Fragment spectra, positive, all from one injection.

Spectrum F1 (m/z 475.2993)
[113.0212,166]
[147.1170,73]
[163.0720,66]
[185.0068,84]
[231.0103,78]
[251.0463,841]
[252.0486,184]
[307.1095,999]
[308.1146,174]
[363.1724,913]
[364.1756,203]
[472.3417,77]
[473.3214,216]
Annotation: Main product ions: 363.1724 C20H28O4P+, 307.1095 C16H20O4P+, 251.0463 C12H12O4P+, 147.1170 C11H15+. C28H44O4P+; most likely C28H43O4P as [M+H]+. No structure assigned. RT = 8.0 min.
Ranked candidates for C28H43O4P [M+H]+: bis(2,4-ditert-butylphenyl) hydrogen phosphate, CC(C)(C)c1ccc(OP(=O)(O)Oc2ccc(C(C)(C)C)cc2C(C)(C)C)c(C(C)(C)C)c1, p=0.30; bis(2,6-ditert-butylphenyl) hydrogen phosphate, CC(C)(C)c1cccc(C(C)(C)C)c1OP(=O)(O)Oc1c(C(C)(C)C)cccc1C(C)(C)C, p=0.07; CC(C)(C)CC(C)(C)c1ccc(OP(=O)(O)Oc2ccc(C(C)(C)CC(C)(C)C)cc2)cc1, p=0.04; bis(3,5-ditert-butylphenyl) hydrogen phosphate, CC(C)(C)c1cc(OP(=O)(O)Oc2cc(C(C)(C)C)cc(C(C)(C)C)c2)cc(C(C)(C)C)c1, p=0.03; other, p=0.56

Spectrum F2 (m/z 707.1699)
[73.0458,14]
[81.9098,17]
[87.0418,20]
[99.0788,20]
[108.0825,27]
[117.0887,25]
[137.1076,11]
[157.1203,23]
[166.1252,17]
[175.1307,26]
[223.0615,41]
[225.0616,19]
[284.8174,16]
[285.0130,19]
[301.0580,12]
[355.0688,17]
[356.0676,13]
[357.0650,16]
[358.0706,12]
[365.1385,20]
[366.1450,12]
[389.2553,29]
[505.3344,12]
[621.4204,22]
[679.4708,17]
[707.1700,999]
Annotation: Likely siloxane background ion. This scan alone may not settle the call. RT = 9.5 min

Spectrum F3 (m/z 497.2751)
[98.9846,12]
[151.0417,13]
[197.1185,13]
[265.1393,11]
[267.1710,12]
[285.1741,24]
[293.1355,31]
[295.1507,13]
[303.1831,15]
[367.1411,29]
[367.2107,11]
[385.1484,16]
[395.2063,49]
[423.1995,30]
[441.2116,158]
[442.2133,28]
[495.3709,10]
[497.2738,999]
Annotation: Precursor loses C4H8 to 441.2116. Ion formula C28H43NaO4P+; adduct and structure open. Another ion of the same compound would help confirm this. RT = 7.7 min

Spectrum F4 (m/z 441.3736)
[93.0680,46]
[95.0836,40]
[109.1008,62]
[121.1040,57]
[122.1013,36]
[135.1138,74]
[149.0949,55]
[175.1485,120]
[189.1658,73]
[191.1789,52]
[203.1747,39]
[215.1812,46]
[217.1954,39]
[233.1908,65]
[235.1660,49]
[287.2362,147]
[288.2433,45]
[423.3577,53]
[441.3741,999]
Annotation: Assigned ions: 287.2362 C20H31O+, 233.1908 C16H25O+, 189.1658 C14H21+, 175.1485 C13H19+, 149.0949 C10H13O+, 109.1008 C8H13+. Tentatively 11-oxo-alpha-amyrin, CC1CCC2(C)CCC3(C)C(=CC(=O)C4C5(C)CCC(O)C(C)(C)C5CCC43C)C2C1C or a related isomer (C30H48O2, [M+H]+). RT = 8.9 min.
Ranked candidates for C30H48O2 [M+H]+: 11-oxo-alpha-amyrin, CC1CCC2(C)CCC3(C)C(=CC(=O)C4C5(C)CCC(O)C(C)(C)C5CCC43C)C2C1C, p=0.34; 11-oxo-beta-amyrin, CC1(C)CCC2(C)CCC3(C)C(=CC(=O)C4C5(C)CCC(O)C(C)(C)C5CCC43C)C2C1, p=0.30; other, p=0.36

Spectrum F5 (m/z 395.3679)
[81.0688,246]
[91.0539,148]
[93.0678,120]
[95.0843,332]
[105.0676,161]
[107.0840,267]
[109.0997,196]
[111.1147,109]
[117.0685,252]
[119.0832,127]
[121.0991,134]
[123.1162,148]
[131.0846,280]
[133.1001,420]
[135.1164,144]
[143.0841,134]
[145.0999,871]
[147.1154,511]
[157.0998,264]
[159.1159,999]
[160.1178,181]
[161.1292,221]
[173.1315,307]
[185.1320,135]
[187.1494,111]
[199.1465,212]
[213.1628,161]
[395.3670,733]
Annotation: Ion formula probably C29H47+. Likely class: Steroids and steroid derivatives. RT = 9.2 min.
Ranked candidates: Ikshusterol, CCC(CCC(C)C1CCC2C3C(O)C=C4CC(O)CCC4(C)C3CCC12C)C(C)C as [M+H-2H2O]+, p=0.19; Stigmast-4-ene-3,6-diol, CCC(CCC(C)C1CCC2C3CC(O)C4=CC(O)CCC4(C)C3CCC12C)C(C)C as [M+H-2H2O]+, p=0.04; CCC(CCC(C)C1CCC2C3C=CC4=CC=CCC4(C)C3CCC12C)C(C)C as [M+H]+, p=0.04; other, p=0.73

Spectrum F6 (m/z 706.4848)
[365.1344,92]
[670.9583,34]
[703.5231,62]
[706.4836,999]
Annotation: Ion formula probably C40H69NO7P+. This scan alone may not settle the call. RT = 8.9 min

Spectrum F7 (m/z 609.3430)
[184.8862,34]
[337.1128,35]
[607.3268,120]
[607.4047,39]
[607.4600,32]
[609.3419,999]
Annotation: Likely siloxane background ion. This scan alone may not settle the call. RT = 8.9 min

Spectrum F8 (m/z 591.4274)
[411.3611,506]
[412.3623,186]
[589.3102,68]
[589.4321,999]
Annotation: Precursor loses C6H12O6 to 411.3611. Ion formula probably C35H59O7+. RT = 8.0 min

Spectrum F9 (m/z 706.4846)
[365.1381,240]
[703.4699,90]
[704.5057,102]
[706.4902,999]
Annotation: Ion formula probably C40H69NO7P+. This scan alone may not settle the call. RT = 8.6 min

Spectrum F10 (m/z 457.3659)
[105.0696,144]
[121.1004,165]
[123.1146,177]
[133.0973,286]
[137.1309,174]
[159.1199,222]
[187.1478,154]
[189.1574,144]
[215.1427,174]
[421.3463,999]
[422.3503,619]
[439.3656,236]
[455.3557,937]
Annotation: Precursor loses 2 H2O to 421.3463. Ion formula probably C30H49O3+. This scan alone may not settle the call. RT = 8.0 min

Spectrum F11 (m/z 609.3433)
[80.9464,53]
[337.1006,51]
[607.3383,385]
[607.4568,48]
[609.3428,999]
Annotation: Likely siloxane background ion. This scan alone may not settle the call. RT = 8.8 min

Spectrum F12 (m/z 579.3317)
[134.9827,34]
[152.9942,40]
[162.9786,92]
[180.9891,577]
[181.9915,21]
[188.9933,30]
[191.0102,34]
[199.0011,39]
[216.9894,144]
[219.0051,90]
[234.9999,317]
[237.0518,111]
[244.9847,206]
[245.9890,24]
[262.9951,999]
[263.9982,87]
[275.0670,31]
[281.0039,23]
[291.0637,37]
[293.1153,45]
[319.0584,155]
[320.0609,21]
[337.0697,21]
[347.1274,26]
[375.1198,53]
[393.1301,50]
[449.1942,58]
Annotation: C28H52O10P+; most likely C28H51O10P as [M+H]+. No structure assigned. This scan alone may not settle the call. RT = 8.2 min.
Ranked candidates for C28H51O10P [M+H]+: CCCCOC(=O)CC(C(=O)OCCCC)P(=O)(OCCCC)C(CC(=O)OCCCC)C(=O)OCCCC (in silico), p=0.13; other, p=0.87

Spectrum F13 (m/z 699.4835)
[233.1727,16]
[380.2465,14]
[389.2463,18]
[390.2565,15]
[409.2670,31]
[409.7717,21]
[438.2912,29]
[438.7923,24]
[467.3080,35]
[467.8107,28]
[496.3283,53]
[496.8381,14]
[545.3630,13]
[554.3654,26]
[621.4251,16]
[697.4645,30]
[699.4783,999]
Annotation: Ion formula probably C40H68NaO8+. This scan alone may not settle the call. RT = 8.9 min

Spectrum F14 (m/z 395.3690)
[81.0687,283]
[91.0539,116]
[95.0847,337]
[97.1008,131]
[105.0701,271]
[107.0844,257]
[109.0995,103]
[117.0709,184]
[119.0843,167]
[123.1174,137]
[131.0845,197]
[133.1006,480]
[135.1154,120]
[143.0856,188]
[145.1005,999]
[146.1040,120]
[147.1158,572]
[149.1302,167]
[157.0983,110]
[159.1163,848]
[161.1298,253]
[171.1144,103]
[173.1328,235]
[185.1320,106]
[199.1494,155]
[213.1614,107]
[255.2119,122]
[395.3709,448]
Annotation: Assigned ions: 159.1163 C12H15+, 147.1158 C11H15+, 145.1005 C11H13+. C29H47+; most likely C29H50O2 as [M+H-2H2O]+. No structure assigned. RT = 7.8 min

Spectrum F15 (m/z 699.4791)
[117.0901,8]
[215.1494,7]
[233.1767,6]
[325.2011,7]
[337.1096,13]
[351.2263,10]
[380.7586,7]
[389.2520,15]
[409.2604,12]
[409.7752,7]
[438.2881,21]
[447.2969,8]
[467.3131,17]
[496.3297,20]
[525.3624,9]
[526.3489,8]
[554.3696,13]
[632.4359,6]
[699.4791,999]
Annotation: Ion formula probably C40H68NaO8+. This scan alone may not settle the call. RT = 8.9 min

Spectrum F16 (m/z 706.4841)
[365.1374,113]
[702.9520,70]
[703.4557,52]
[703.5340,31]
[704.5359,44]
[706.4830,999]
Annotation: Ion formula probably C40H69NO7P+. This scan alone may not settle the call. RT = 9.0 min

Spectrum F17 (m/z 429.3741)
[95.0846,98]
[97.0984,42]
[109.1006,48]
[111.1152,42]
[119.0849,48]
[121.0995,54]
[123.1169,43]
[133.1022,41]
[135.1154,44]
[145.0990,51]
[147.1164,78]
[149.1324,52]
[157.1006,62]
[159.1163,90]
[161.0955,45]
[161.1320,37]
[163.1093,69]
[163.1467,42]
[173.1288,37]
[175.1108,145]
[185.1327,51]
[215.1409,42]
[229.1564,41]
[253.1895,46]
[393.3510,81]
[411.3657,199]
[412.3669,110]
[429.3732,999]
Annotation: Precursor loses H2O to 411.3657, 2 H2O to 393.3510. Fragments: 411.3657 C29H47O+, 175.1108 C12H15O+. Tentatively CCC(CCC(C)C1CCC2C3C(=O)C=C4CC(O)CCC4(C)C3CCC12C)C(C)C or a related isomer (C29H48O2, [M+H]+). RT = 9.4 min.
Ranked candidates for C29H48O2 [M+H]+: CCC(CCC(C)C1CCC2C3C(=O)C=C4CC(O)CCC4(C)C3CCC12C)C(C)C, p=0.24; 6alpha-hydroxystigmast-4-en-3-one, CCC(CCC(C)C1CCC2C3CC(O)C4=CC(=O)CCC4(C)C3CCC12C)C(C)C, p=0.10; CCC(CCC(C)C1CCC2C3C(C=O)=C4CC(O)CCC4(C)C3CCC12C)C(C)C, p=0.05; other, p=0.61

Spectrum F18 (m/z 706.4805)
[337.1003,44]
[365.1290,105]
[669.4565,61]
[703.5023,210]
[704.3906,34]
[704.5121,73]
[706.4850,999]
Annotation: Ion formula probably C40H69NO7P+. This scan alone may not settle the call. RT = 8.9 min

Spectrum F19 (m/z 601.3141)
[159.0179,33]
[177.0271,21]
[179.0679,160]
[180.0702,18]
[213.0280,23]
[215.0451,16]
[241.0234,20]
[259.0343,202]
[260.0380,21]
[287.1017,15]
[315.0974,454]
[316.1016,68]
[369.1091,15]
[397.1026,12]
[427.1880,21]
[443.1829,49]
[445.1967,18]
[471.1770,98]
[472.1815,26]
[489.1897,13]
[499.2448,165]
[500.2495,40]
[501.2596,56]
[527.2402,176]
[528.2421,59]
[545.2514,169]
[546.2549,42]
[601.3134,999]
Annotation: Precursor loses C4H8 to 545.2514. C28H51NaO10P+; most likely C28H51O10P as [M+Na]+. No structure assigned. This scan alone may not settle the call. RT = 8.2 min

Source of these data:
Organism or sample type: Homo sapiens
Mass spectrometer: maXis
Study design: Pregnant participants took a probiotic supplement intended to promote a vaginal microbiome associated with lower risk of spontaneous preterm birth. Vaginal swabs, rectal swabs and urine were collected before and after supplementation and profiled by untargeted LC-MS/MS.
Preparation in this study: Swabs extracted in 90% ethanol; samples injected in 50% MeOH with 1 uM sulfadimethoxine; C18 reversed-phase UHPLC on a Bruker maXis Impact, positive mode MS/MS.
Sample: method: C18 RP-UHPLC, positive, Bruker maXis Impact; clinical group: pregnant; material: rectal swab; treatment: after probiotic supplement
Study: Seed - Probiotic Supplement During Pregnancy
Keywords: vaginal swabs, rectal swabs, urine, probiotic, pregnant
